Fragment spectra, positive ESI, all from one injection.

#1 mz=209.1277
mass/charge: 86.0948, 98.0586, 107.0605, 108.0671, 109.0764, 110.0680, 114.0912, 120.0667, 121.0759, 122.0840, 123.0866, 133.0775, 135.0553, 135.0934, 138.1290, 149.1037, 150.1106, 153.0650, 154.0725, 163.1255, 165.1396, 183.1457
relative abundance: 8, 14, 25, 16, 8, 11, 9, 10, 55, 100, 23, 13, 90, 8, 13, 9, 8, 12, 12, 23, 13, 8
Tentative composition C11H17N2O2+. tR 4.1 min.
Peak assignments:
86.0948: C5H12N+
98.0586: C5H8NO+
107.0605: C6H7N2+
109.0764: C6H9N2+
114.0912: C6H12NO+
121.0759: C7H9N2+
133.0775: C8H9N2+
135.0553: C7H7N2O+
135.0934: C8H11N2+
138.1290: C9H16N+
153.0650: C7H9N2O2+
165.1396: C10H17N2+

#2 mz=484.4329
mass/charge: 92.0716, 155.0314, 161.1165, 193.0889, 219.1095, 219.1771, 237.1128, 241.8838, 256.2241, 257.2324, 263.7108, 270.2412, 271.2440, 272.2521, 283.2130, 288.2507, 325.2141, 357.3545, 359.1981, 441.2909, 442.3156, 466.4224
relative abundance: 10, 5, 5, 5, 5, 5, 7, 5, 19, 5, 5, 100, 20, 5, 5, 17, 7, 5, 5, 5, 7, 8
Tentative formulas, best first: C29H58NO4+ 0.79. If right, neutral C29H57NO4, [M+H]+. Under C29H58NO4+: main product ions: 466.4224 C29H56NO3+, 357.3545 C26H45+, 288.2507 C16H34NO3+, 270.2412 C16H32NO2+, 161.1165 C8H17O3+, 92.0716 C3H10NO2+. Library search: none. tR 9.8 min.

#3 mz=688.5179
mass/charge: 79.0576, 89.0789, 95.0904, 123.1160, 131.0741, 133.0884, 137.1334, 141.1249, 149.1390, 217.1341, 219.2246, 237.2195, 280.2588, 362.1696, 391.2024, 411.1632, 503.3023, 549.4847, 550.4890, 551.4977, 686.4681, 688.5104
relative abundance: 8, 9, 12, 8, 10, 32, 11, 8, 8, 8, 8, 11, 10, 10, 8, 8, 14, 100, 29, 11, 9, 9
Small ions: 149.1390 C5H17N4O+, 137.1334 C10H17+. No formula scored well. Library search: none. tR 7.2 min.

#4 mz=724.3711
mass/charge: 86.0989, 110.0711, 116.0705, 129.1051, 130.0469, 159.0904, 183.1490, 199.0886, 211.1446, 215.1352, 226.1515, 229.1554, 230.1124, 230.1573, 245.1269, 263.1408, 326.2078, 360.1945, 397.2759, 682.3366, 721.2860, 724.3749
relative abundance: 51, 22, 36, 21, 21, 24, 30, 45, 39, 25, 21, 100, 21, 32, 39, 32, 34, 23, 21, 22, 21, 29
Small ions: 116.0705 C5H10NO2+. No formula scored well. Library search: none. tR 4.5 min.

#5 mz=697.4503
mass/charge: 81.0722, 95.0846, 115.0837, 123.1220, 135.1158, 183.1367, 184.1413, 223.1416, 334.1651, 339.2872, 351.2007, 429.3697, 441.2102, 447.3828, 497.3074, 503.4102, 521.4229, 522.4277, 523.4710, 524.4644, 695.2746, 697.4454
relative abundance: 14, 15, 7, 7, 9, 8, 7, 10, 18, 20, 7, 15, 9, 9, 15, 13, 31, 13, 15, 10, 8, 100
Mass differences fit C6H8O6 to 521.4229. Tentative formulas, best first: C38H65O11+ 0.23. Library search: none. tR 8.7 min.

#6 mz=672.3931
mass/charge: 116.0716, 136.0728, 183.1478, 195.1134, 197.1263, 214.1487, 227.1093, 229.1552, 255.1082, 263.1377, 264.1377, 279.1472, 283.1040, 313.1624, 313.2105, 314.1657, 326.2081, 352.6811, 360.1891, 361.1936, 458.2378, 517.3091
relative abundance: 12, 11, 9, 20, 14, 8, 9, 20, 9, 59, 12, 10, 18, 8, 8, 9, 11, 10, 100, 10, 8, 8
Small ions: 116.0716 C5H10NO2+. No formula scored well. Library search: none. tR 5.0 min.

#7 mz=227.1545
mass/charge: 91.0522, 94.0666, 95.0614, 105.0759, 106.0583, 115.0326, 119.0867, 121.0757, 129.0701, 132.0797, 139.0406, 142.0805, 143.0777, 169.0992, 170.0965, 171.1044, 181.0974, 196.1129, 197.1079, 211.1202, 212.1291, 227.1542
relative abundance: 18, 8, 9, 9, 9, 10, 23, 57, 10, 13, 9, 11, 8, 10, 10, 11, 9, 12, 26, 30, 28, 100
Tentative composition C15H19N2+. tR 5.7 min.

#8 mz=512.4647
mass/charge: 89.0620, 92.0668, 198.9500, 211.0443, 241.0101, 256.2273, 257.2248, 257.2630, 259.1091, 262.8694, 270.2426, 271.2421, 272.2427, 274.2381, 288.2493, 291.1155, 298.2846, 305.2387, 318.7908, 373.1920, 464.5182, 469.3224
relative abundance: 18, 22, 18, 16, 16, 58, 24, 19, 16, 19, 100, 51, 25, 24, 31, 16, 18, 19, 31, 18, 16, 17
Tentative composition C31H62NO4+. Much of the strong signal is not assigned to this ion. tR 10.4 min.

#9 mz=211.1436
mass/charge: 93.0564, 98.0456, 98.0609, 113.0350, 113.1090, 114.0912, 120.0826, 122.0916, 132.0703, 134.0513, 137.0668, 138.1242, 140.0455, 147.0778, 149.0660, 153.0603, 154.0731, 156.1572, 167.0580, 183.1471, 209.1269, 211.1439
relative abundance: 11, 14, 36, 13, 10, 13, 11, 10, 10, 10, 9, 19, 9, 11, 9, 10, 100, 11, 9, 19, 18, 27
[M+H]+ of C11H18N2O2; a weak lead is Cyclo(proline-leucine), CC(C)CC1NC(=O)C2CCCN2C1=O or something close to it. This scan alone may not settle the call. tR 8.6 min.
Ranked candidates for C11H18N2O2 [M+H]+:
Cyclo(proline-leucine), CC(C)CC1NC(=O)C2CCCN2C1=O 0.53
none of these 0.47
Peak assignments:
98.0609: C5H8NO+
113.0350: C4H5N2O2+
113.1090: C6H13N2+
114.0912: C6H12NO+
120.0826: C8H10N+
211.1439: precursor

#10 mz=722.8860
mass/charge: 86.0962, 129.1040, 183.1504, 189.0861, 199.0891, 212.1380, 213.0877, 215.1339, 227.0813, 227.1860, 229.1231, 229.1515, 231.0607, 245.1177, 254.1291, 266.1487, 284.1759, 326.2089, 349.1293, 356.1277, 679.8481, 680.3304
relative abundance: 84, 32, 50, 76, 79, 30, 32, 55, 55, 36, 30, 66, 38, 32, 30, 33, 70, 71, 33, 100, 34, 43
Small ions: 129.1040 C6H13N2O+, 86.0962 C5H12N+. No formula scored well. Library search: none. tR 5.0 min.

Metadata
Source given for the study: environmental samples
MS platform: maXis
Preparation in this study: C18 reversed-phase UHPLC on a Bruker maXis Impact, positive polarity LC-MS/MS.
Sample metadata: material: bacterial isolate; setting: cave
Study: Cave Bacteria Metabolic Profiling
